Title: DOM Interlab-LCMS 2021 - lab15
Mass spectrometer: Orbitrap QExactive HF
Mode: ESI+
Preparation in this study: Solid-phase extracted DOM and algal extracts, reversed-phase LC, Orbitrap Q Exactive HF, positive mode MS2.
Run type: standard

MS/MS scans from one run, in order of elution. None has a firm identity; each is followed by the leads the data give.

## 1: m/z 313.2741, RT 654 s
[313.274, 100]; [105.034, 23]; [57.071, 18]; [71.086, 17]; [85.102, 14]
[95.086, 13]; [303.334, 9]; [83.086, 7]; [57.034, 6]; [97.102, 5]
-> The ion is C19H37O3+. Class: Glycerolipids. Estimated probability 1.00.
Annotated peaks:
- 57.034 C3H5O+
- 57.071 C4H9+
- 71.086 C5H11+
- 83.086 C6H11+
- 85.102 C6H13+
- 95.086 C7H11+
- 97.102 C7H13+
- 313.274 precursor

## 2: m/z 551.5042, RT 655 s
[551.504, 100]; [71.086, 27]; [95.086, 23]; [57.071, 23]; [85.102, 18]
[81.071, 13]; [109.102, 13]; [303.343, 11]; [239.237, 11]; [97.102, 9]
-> Tentative composition C35H67O4+.
Annotated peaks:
- 57.071 C4H9+
- 71.086 C5H11+
- 81.071 C6H9+
- 85.102 C6H13+
- 95.086 C7H11+
- 97.102 C7H13+
- 109.102 C8H13+
- 551.504 precursor

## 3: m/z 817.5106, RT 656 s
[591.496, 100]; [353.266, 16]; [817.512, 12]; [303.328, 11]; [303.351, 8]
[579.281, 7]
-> Probably SQDG 32:0, C41H78O12S, as [M+Na]+. This ion alone may not settle the call. Estimated probability 0.79.
Annotated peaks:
- 579.281 C25H48NaO11S+
- 817.512 precursor

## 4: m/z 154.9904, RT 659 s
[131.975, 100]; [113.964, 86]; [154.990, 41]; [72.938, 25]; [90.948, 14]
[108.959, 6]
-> Reads as inorganic or metal-containing ion. Estimated probability 0.80.

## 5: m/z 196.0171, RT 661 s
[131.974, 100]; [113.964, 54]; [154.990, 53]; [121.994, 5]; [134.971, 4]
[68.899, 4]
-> Reads as inorganic or metal-containing ion. Estimated probability 0.80.

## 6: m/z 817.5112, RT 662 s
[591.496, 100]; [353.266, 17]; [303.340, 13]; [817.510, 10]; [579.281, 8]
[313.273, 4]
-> Tentatively the lipid SQDG 32:0 (C41H78O12S, [M+Na]+). Estimated probability 0.68.
Annotated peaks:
- 353.266 C19H38NaO4+
- 579.281 C25H48NaO11S+
- 817.510 precursor

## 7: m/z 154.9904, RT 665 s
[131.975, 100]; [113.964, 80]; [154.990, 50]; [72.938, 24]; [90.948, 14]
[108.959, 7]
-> Reads as inorganic or metal-containing ion. Estimated probability 0.80.

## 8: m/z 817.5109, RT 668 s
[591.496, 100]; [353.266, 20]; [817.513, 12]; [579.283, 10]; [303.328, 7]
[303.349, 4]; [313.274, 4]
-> Tentatively the lipid SQDG 32:0 (C41H78O12S, [M+Na]+). Estimated probability 0.68.
Annotated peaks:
- 579.283 C25H48NaO11S+
- 817.513 precursor

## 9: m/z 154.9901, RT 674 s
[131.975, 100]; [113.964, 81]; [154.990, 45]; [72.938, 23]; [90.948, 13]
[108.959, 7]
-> Reads as inorganic or metal-containing ion. Estimated probability 0.80.

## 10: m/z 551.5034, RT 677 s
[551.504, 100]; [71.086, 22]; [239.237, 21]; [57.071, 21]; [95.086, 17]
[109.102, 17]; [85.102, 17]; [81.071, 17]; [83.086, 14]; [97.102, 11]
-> Tentative composition C35H67O4+.
Annotated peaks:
- 57.071 C4H9+
- 71.086 C5H11+
- 81.071 C6H9+
- 83.086 C6H11+
- 85.102 C6H13+
- 95.086 C7H11+
- 97.102 C7H13+
- 109.102 C8H13+
- 239.237 C16H31O+
- 551.504 precursor

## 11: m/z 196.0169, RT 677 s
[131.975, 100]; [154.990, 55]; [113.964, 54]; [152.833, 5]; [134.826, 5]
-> Reads as inorganic or metal-containing ion. Estimated probability 0.80.

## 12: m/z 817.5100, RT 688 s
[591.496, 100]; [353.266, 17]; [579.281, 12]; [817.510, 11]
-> Tentatively the lipid SQDG 32:0 (C41H78O12S, [M+Na]+). Estimated probability 0.69.

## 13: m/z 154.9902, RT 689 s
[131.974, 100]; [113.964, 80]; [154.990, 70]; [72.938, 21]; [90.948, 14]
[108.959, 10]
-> Reads as inorganic or metal-containing ion. Estimated probability 0.80.

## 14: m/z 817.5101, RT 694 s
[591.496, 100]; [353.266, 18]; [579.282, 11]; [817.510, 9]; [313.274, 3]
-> Tentatively the lipid SQDG 32:0 (C41H78O12S, [M+Na]+). Estimated probability 0.69.
Annotated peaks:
- 579.282 C25H48NaO11S+
- 817.510 precursor

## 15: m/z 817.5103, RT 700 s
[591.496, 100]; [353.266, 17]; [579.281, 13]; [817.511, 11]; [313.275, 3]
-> Tentatively the lipid SQDG 32:0 (C41H78O12S, [M+Na]+). Estimated probability 0.69.

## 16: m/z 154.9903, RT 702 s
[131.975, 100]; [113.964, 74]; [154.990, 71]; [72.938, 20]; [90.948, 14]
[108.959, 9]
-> Reads as inorganic or metal-containing ion. Estimated probability 0.80.

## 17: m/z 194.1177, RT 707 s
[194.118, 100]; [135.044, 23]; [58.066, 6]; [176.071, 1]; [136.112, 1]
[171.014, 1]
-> Tentatively (4-carboxyphenyl)methyl-trimethylazanium, C[N+](C)(C)Cc1ccc(C(=O)O)cc1 or a related isomer (C11H16NO2, [M]+). Estimated probability 0.52.
Ranked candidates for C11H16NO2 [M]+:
- (4-carboxyphenyl)methyl-trimethylazanium, C[N+](C)(C)Cc1ccc(C(=O)O)cc1: 0.34
- (3-carboxyphenyl)methyl-trimethylazanium, C[N+](C)(C)Cc1cccc(C(=O)O)c1: 0.06
- other: 0.60
Annotated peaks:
- 58.066 C3H8N+
- 135.044 C8H7O2+ (loss of C3H9N)
- 136.112 C9H14N+ (loss of C2H2O2)
- 194.118 precursor

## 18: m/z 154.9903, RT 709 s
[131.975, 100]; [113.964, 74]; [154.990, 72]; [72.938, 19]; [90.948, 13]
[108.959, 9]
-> Reads as inorganic or metal-containing ion. Estimated probability 0.80.

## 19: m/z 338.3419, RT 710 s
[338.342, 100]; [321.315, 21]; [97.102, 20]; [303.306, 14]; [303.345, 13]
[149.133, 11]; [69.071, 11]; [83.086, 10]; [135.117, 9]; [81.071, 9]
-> Likely formula C22H43NO ([M+H]+, ion C22H44NO+). Class: Fatty Acyls. Estimated probability 0.89.
Annotated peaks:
- 69.071 C5H9+
- 81.071 C6H9+
- 83.086 C6H11+
- 97.102 C7H13+
- 135.117 C10H15+
- 149.133 C11H17+
- 303.306 C22H39+ (loss of H2O + NH3)
- 321.315 C22H41O+ (loss of NH3)
- 338.342 precursor

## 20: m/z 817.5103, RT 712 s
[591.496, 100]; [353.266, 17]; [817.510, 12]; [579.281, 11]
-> Tentatively the lipid SQDG 32:0 (C41H78O12S, [M+Na]+). Estimated probability 0.69.
Annotated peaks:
- 353.266 C19H38NaO4+
- 817.510 precursor

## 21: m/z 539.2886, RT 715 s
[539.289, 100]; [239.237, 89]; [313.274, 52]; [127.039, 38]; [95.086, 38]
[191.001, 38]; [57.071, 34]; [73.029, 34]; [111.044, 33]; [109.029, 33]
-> Tentative composition C25H47O10S+. Estimated probability 0.51.
Annotated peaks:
- 57.071 C4H9+
- 73.029 C3H5O2+
- 95.086 C7H11+
- 109.029 C6H5O2+
- 111.044 C6H7O2+
- 127.039 C6H7O3+
- 191.001 C6H7O5S+
- 313.274 C19H37O3+
- 539.289 precursor

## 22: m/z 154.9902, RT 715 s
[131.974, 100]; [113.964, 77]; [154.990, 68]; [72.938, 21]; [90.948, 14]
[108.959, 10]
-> Reads as inorganic or metal-containing ion. Estimated probability 0.80.

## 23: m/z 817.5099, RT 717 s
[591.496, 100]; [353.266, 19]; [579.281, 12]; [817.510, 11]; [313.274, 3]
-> Tentatively the lipid SQDG 32:0 (C41H78O12S, [M+Na]+). Estimated probability 0.69.
Annotated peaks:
- 579.281 C25H48NaO11S+
- 817.510 precursor

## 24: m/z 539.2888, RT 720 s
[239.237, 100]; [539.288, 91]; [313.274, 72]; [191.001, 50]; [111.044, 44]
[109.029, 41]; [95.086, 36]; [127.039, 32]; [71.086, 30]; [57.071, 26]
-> Low-mass fragments fit 127.039 C6H7O3+, 111.044 C6H7O2+, 109.029 C6H5O2+, 95.086 C7H11+, 71.086 C5H11+, 57.071 C4H9+.

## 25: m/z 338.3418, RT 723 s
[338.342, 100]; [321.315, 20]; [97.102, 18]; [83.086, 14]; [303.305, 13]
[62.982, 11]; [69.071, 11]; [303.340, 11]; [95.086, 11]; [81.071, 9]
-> The ion is C22H44NO+. Class: Fatty Acyls. Estimated probability 1.00.
Annotated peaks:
- 69.071 C5H9+
- 81.071 C6H9+
- 83.086 C6H11+
- 95.086 C7H11+
- 97.102 C7H13+
- 303.305 C22H39+ (loss of H2O + NH3)
- 338.342 precursor

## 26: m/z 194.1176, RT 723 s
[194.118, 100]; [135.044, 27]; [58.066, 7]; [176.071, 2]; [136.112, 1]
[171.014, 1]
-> Tentatively (4-carboxyphenyl)methyl-trimethylazanium, C[N+](C)(C)Cc1ccc(C(=O)O)cc1 or a related isomer (C11H16NO2, [M]+). Estimated probability 0.52.
Ranked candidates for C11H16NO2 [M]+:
- (4-carboxyphenyl)methyl-trimethylazanium, C[N+](C)(C)Cc1ccc(C(=O)O)cc1: 0.34
- (3-carboxyphenyl)methyl-trimethylazanium, C[N+](C)(C)Cc1cccc(C(=O)O)c1: 0.06
- other: 0.60
Annotated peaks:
- 58.066 C3H8N+
- 135.044 C8H7O2+ (loss of C3H9N)
- 136.112 C9H14N+ (loss of C2H2O2)
- 194.118 precursor

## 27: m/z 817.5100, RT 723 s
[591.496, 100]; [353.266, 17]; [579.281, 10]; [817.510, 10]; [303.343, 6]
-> Tentatively the lipid SQDG 32:0 (C41H78O12S, [M+Na]+). Estimated probability 0.69.

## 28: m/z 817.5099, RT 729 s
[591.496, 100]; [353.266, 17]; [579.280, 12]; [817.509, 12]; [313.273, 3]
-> Tentatively the lipid SQDG 32:0 (C41H78O12S, [M+Na]+). Estimated probability 0.69.

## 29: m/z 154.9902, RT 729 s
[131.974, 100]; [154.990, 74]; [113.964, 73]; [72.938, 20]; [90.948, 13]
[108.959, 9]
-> Reads as inorganic or metal-containing ion. Estimated probability 0.80.

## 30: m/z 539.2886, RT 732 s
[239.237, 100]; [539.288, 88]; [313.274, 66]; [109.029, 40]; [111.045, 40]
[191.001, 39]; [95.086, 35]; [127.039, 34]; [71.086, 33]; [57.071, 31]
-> Tentative composition C25H47O10S+. Estimated probability 0.51.
Annotated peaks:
- 57.071 C4H9+
- 71.086 C5H11+
- 95.086 C7H11+
- 109.029 C6H5O2+
- 111.045 C6H7O2+
- 127.039 C6H7O3+
- 191.001 C6H7O5S+
- 239.237 C16H31O+
- 313.274 C19H37O3+
- 539.288 precursor

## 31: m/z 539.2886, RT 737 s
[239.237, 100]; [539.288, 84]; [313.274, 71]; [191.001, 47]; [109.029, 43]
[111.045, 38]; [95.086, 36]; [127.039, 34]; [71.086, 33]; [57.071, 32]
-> Low-mass fragments fit 127.039 C6H7O3+, 111.045 C6H7O2+, 109.029 C6H5O2+, 95.086 C7H11+, 71.086 C5H11+, 57.071 C4H9+.

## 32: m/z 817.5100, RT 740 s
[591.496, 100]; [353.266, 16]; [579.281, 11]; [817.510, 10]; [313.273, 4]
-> Tentatively the lipid SQDG 32:0 (C41H78O12S, [M+Na]+). Estimated probability 0.69.

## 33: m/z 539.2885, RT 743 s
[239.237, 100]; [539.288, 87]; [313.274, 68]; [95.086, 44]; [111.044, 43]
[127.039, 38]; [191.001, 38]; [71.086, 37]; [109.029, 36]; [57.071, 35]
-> Tentative composition C25H47O10S+. Estimated probability 0.51.
Annotated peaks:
- 57.071 C4H9+
- 71.086 C5H11+
- 95.086 C7H11+
- 109.029 C6H5O2+
- 111.044 C6H7O2+
- 127.039 C6H7O3+
- 191.001 C6H7O5S+
- 313.274 C19H37O3+
- 539.288 precursor

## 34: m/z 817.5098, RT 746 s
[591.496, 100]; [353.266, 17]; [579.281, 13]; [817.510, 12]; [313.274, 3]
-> Tentatively the lipid SQDG 32:0 (C41H78O12S, [M+Na]+). Estimated probability 0.69.
Annotated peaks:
- 353.266 C19H38NaO4+
- 579.281 C25H48NaO11S+
- 817.510 precursor
